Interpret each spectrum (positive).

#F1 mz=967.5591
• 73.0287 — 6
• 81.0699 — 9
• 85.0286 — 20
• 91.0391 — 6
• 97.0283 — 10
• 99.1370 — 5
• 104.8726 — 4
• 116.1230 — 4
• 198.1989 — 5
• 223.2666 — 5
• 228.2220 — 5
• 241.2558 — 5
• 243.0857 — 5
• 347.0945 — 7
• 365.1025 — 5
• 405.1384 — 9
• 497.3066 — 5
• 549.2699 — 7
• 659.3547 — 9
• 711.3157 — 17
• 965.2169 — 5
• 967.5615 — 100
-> Low-mass fragments fit 97.0283 C5H5O2+, 85.0286 C4H5O2+, 81.0699 C6H9+. No formula scored well. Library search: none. RT = 888 s

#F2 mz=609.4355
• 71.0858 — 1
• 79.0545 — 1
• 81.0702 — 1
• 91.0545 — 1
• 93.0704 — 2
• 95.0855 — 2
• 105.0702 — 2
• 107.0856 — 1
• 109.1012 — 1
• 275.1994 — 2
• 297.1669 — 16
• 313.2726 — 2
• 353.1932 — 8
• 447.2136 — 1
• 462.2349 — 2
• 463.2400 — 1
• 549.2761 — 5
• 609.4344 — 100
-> Low-mass fragments fit 105.0702 C8H9+, 95.0855 C7H11+, 93.0704 C7H9+. No formula scored well. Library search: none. RT = 901 s

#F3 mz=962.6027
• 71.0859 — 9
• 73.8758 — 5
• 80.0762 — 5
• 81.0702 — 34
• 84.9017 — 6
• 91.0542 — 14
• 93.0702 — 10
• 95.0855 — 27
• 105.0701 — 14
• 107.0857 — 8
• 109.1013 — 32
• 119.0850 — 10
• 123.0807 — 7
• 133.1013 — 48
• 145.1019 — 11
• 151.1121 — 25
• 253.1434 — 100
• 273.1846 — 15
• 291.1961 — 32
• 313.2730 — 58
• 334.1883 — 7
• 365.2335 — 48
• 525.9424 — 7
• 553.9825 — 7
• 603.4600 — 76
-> Tentative composition C49H88NO17+. Confidence 0.59. RT = 915 s

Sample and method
Source: Solanum lycopersicum
Mass spectrometer: Q Exactive
Method: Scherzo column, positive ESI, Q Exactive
Material: Seedling
Time: 2 days post planting
Extract: methanol-water (1:1)
Title: Tomato Endophyte Positive Mode
MassIVE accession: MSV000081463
